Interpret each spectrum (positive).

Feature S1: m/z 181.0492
89.1120 5
91.0537 6 C7H7+
93.0695 20 C7H9+
95.0484 8 C6H7O+
95.0855 5
95.9737 6
96.9714 9
105.0335 11 C7H5O+
111.0439 6 C6H7O2+
111.9681 32
121.0644 28
121.1009 8
123.0436 8 C7H7O2+
125.0595 6 C7H9O2+
135.1162 5
139.0395 32 C7H7O3+
139.9633 7
149.0587 5
153.0547 18 C8H9O3+
166.0623 9
181.0493 100 C9H9O4+ (precursor)
Annotation: Composition C9H9O4+; not identified further. Possibly formed in the source. It comes off at 444 s.

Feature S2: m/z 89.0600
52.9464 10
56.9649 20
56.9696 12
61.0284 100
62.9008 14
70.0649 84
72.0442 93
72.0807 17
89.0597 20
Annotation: Precursor loses C2H4 to 61.0284. Small ions: 61.0284 C2H5O2+. No confident formula. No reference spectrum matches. It comes off at 447 s.

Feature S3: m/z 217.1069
69.0697 8 C5H9+
83.0490 22 C5H7O+
101.0594 10 C5H9O2+
111.0438 51 C6H7O2+
155.0700 100 C8H11O3+
156.0726 6
173.0806 78 C8H13O4+
199.0966 9 C10H15O4+
217.1064 54 C10H17O5+ (precursor)
Annotation: [M+H]+ of C10H16O5; best candidate, uncertain: Lactone G (AA-DEG), O=C1CCCCC(=O)OCCOCCO1. It comes off at 461 s.
Possible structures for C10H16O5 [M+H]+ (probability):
Lactone G (AA-DEG), O=C1CCCCC(=O)OCCOCCO1: 61%
other: 39%

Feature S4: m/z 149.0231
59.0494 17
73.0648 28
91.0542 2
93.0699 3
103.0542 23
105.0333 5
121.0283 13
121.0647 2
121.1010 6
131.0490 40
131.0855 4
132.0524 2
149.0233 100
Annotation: Best ion formula, uncertain: C8H5O3+. A better scan would help confirm this. It comes off at 458 s.

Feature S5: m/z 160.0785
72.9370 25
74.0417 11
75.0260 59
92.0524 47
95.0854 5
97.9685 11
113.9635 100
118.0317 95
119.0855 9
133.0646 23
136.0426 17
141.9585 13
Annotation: Precursor loses C3H6 to 118.0317. No confident formula. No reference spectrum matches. It comes off at 450 s.

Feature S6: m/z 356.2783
118.0776 13 C9H10+•
161.0959 100 C11H13O+
175.1116 6 C12H15O+
176.1200 32 C12H16O+•
177.0909 54 C11H13O2+
249.1847 96
250.1896 10
Annotation: [M+NH4]+ of C20H34O4; best candidate, uncertain: 1,4-bis(2-tert-butylperoxypropan-2-yl)benzene, CC(C)(C)OOC(C)(C)c1ccc(C(C)(C)OOC(C)(C)C)cc1. It comes off at 454 s.
Possible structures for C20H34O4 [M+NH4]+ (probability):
1,4-bis(2-tert-butylperoxypropan-2-yl)benzene, CC(C)(C)OOC(C)(C)c1ccc(C(C)(C)OOC(C)(C)C)cc1: 57%
other: 43%

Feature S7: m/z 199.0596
69.0698 28 C5H9+
91.0541 5 C7H7+
93.0699 16 C7H9+
111.1169 11
121.0645 18 C8H9O+
128.9508 14
140.0467 32 C7H8O3+•
166.0626 12
181.0496 97 C9H9O4+
181.0858 100
182.0530 8
182.0886 4
Annotation: Ion C9H11O5+, likely [M+H]+ of C9H10O5; structure open. Likely class: Benzene and substituted derivatives. It comes off at 455 s.

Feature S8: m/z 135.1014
73.0647 100 C4H9O+
74.0680 4
89.0596 22 C4H9O2+
107.0490 6
118.0317 9
Annotation: Likely 2-(2-Ethoxyethoxy)ethanol, CCOCCOCCO (C6H14O3, [M+H]+). Likely class: Organooxygen compounds. It comes off at 450 s.
Possible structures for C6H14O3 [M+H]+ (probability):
2-(2-Ethoxyethoxy)ethanol, CCOCCOCCO: 80%
other: 20%

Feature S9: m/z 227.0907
73.0283 16 C3H5O2+
95.0490 7 C6H7O+
123.0435 13 C7H7O2+
139.0389 7 C7H7O3+
140.0465 58 C7H8O3+•
151.0389 18 C8H7O3+
155.0699 70 C8H11O3+
160.9902 12
165.0203 9
167.0704 7 C9H11O3+
174.0253 19
179.0013 8
181.0491 100 C9H9O4+
182.0531 8
209.0442 8
209.0803 34 C11H13O4+
227.0913 7 C11H15O5+ (precursor)
Annotation: Likely COc1cc(C(=O)CCO)cc(OC)c1O (C11H14O5, [M+H]+). Likely class: Organooxygen compounds. It comes off at 446 s.
Possible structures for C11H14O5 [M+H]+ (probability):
COc1cc(C(=O)CCO)cc(OC)c1O: 71%
other: 29%

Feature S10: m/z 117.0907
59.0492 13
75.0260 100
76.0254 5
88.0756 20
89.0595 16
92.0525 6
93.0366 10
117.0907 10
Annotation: Composition C6H13O2+; not identified further. A better scan would help confirm this. Much of the strong signal is not assigned to this ion. It comes off at 447 s.

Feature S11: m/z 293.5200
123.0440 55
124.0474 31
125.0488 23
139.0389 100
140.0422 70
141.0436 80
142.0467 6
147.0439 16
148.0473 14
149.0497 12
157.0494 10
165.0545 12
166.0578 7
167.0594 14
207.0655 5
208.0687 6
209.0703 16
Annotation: No confident formula. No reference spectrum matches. It comes off at 452 s.

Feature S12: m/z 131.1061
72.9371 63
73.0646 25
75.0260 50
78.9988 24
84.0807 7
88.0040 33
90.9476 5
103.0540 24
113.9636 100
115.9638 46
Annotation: Ion C7H15O2+, likely [M+H]+ of C7H14O2; structure open. Much of the strong signal is not assigned to this ion. It comes off at 462 s.

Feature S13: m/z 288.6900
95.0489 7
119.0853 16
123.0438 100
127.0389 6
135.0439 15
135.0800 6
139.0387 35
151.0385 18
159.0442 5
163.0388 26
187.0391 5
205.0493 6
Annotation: No confident formula. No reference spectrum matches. It comes off at 447 s.

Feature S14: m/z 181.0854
60.0195 6
66.9909 7
70.9417 7
87.9088 6
93.0696 46 C7H9+
95.9733 11
96.9715 13
103.0543 7 C8H7+
105.0329 8 C7H5O+
107.0488 9 C7H7O+
111.0443 7 C6H7O2+
111.9681 48
112.9666 8
120.8493 7
121.0647 43 C8H9O+
121.1010 16
123.0441 9 C7H7O2+
125.0595 10 C7H9O2+
135.0440 13 C8H7O2+
139.0389 54 C7H7O3+
140.9515 13
153.0546 18 C8H9O3+
163.0383 11
163.1106 10
166.0625 11 C9H10O3+•
181.0853 100 C10H13O3+ (precursor)
Annotation: Ion C10H13O3+, likely [M+H]+ of C10H12O3; structure open. It comes off at 446 s.

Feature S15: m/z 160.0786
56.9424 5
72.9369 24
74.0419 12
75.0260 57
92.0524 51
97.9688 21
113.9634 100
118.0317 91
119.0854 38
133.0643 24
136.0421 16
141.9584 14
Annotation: Precursor loses C3H6 to 118.0317. No confident formula. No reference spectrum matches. It comes off at 463 s.

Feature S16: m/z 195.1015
71.0127 10 C3H3O2+
75.0439 5 C3H7O2+
81.0332 32 C5H5O+
81.0694 7 C6H9+
89.0596 22
93.0699 8 C7H9+
109.0286 6 C6H5O2+
109.9585 9
113.9403 5
113.9636 30
119.0854 5 C9H11+
121.0645 10 C8H9O+
125.9641 9
131.9504 5
135.0439 19 C8H7O2+
135.0802 10 C9H11O+
149.0231 7
149.0592 7 C9H9O2+
149.1332 8
151.0390 7 C8H7O3+
154.9675 5
159.1172 5
163.0399 5
163.0753 91 C10H11O2+
164.0784 6
177.0909 31 C11H13O2+
177.1272 100
178.1314 8
195.1021 6 C11H15O3+ (precursor)
Annotation: Composition C11H15O3+; not identified further. It comes off at 462 s.

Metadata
Listed for the study as a whole: Bacteria, Fungi
MS platform: Q Exactive Plus
Extract: 50% methanol soak
Method: reverse phase LC-MS/MS, Q Exactive Plus
Material: wood shavings extract
Title: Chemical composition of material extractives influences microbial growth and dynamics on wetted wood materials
